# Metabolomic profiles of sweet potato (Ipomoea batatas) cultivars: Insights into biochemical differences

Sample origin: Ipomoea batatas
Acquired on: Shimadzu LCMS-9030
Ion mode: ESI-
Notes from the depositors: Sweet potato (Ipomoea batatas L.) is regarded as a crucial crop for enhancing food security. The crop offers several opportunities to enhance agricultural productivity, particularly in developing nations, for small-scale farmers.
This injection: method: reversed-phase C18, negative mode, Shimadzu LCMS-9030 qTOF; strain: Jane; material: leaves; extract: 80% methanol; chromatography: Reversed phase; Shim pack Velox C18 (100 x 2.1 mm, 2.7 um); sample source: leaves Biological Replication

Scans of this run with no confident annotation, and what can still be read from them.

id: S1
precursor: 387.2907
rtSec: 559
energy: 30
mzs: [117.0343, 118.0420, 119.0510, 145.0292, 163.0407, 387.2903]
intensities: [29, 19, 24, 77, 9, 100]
annotation: ["C8H5O-", "C8H6O-•", null, "C9H5O2-", "C9H7O3-", "precursor"]
[M-H]- of C25H40O3; probably Hexadecyl 3-(4-hydroxyphenyl)prop-2-enoate, CCCCCCCCCCCCCCCCOC(=O)C=Cc1ccc(O)cc1 or a near isomer. (p = 0.73).
Structure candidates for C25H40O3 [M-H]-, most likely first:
  Hexadecyl 3-(4-hydroxyphenyl)prop-2-enoate, CCCCCCCCCCCCCCCCOC(=O)C=Cc1ccc(O)cc1, p=0.73
  octyl 3-(4-octoxyphenyl)prop-2-enoate, CCCCCCCCOC(=O)C=Cc1ccc(OCCCCCCCC)cc1, p=0.03
  other, p=0.24

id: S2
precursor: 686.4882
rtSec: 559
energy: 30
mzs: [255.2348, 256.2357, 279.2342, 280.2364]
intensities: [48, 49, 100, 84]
Ion formula C38H70O8P-; adduct and structure open. The selected precursor is its M+1 isotope peak.

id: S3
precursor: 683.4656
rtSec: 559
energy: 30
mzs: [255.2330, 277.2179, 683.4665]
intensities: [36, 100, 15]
annotation: ["C16H31O2-", "C18H29O2-", "precursor"]
C38H68O8P-; most likely C38H69O8P as [M-H]-. No structure assigned. Likely class: Glycerophospholipids. (p = 0.98).
Structure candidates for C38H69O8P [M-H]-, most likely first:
  CCC=CCC=CCC=CCCCCCCCC(=O)OC(COC(=O)CCCCCCCCCCCCCCC)COP(=O)(O)OC, p=0.28
  CCC=CCC=CCC=CCCCCCCCC(=O)OCC(COP(=O)(O)OC)OC(=O)CCCCCCCCCCCCCCC (in silico), p=0.04
  other, p=0.68

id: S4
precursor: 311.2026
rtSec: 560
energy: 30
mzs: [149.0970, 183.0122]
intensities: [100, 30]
annotation: ["C10H13O-", null]
C21H27O2-; most likely C21H28O2 as [M-H]-. No structure assigned. (p = 0.78).
Structure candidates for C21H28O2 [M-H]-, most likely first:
  2-[(3,5-diethyl-2-hydroxyphenyl)methyl]-4,6-diethylphenol, CCc1cc(CC)c(O)c(Cc2cc(CC)cc(CC)c2O)c1, p=0.10
  Cc1cc(Cc2cc(C)c(C(C)C)cc2O)c(O)cc1C(C)C, p=0.07
  2-tert-butyl-6-[(3-tert-butyl-2-hydroxyphenyl)methyl]phenol, CC(C)(C)c1cccc(Cc2cccc(C(C)(C)C)c2O)c1O, p=0.06
  4-tert-butyl-2-[(5-tert-butyl-2-hydroxyphenyl)methyl]phenol, CC(C)(C)c1ccc(O)c(Cc2cc(C(C)(C)C)ccc2O)c1, p=0.06
  other, p=0.71

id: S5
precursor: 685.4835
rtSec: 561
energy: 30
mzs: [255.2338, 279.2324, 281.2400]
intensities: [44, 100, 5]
annotation: ["C16H31O2-", "C18H31O2-", null]
[M-H]- of C38H71O8P; probably CCCCCC=CCC=CCCCCCCCC(=O)OC(COC(=O)CCCCCCCCCCCCCCC)COP(=O)(O)OC or a near isomer. (p = 0.81).
Structure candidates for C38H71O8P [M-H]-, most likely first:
  CCCCCC=CCC=CCCCCCCCC(=O)OC(COC(=O)CCCCCCCCCCCCCCC)COP(=O)(O)OC, p=0.40
  other, p=0.60

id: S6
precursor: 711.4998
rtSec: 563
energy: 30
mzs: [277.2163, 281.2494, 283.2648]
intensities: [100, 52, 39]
annotation: ["C18H29O2-", "C18H33O2-", "C18H35O2-"]
[M-H]- of C40H73O8P; a weak lead is CCC=CCC=CCC=CCCCCCCCC(=O)OC(COC(=O)CCCCCCCCCCCCCCCCC)COP(=O)(O)OC or something close to it. (p = 0.50).
Structure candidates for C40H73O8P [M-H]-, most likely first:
  CCC=CCC=CCC=CCCCCCCCC(=O)OC(COC(=O)CCCCCCCCCCCCCCCCC)COP(=O)(O)OC, p=0.50
  other, p=0.50

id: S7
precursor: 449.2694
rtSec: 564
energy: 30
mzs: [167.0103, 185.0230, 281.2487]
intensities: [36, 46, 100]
annotation: ["C4H8O5P-", null, "C18H33O2-"]
Ion formula C22H42O7P-; adduct and structure open. (p = 0.99)

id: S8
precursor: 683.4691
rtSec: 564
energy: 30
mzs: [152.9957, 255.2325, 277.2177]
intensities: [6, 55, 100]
annotation: ["C3H6O5P-", "C16H31O2-", "C18H29O2-"]
C38H68O8P-; most likely C38H69O8P as [M-H]-. No structure assigned. (p = 0.71).
Structure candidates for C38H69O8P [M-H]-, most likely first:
  CCC=CCC=CCC=CCCCCCCCC(=O)OC(COC(=O)CCCCCCCCCCCCCCC)COP(=O)(O)OC, p=0.14
  other, p=0.86

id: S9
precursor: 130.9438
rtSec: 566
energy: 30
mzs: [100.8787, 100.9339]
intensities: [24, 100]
Likely inorganic or metal-containing ion. A better scan would help confirm this. (p = 0.78)

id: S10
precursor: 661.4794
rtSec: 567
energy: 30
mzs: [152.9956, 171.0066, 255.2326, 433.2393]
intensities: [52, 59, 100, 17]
annotation: ["C3H6O5P-", "C3H8O6P-", "C16H31O2-", null]
C36H70O8P-; most likely C36H71O8P as [M-H]-. No structure assigned. (p = 0.87) The spectrum may be mixed.

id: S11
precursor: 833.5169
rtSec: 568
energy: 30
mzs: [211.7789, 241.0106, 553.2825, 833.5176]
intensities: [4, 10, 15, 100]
Ion formula C43H78O13P-; adduct and structure open. A better scan would help confirm this.

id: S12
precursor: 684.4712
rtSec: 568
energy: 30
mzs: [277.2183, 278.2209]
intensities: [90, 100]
Ion formula C38H68O8P-; adduct and structure open. The selected precursor is its M+1 isotope peak.

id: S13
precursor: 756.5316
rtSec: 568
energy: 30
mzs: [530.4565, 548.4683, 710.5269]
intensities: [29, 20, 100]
Ion formula probably C41H74NO11-. A better scan would help confirm this.

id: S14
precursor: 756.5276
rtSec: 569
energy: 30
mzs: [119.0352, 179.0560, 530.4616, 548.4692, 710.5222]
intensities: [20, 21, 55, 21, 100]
annotation: ["C4H7O4-", "C6H11O6-", null, "C34H62NO4-", "C40H72NO9- loss of CH2O2"]
Ion formula probably C41H74NO11-. (p = 0.79)

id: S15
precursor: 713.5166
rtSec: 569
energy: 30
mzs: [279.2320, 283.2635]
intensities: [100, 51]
annotation: ["C18H31O2-", "C18H35O2-"]
[M-H]- of PA 37:2, C40H75O8P. (p = 0.98)

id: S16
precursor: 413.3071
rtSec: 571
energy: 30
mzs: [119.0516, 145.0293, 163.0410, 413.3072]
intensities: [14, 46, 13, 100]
annotation: [null, "C9H5O2-", null, "precursor"]
C27H41O3-; most likely C27H42O3 as [M-H]-. No structure assigned. A better scan would help confirm this. (p = 0.83).
Structure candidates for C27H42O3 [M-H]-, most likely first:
  [(Z)-octadec-9-enyl] (E)-3-(4-hydroxyphenyl)prop-2-enoate, CCCCCCCCC=CCCCCCCCCOC(=O)C=Cc1ccc(O)cc1, p=0.33
  other, p=0.67
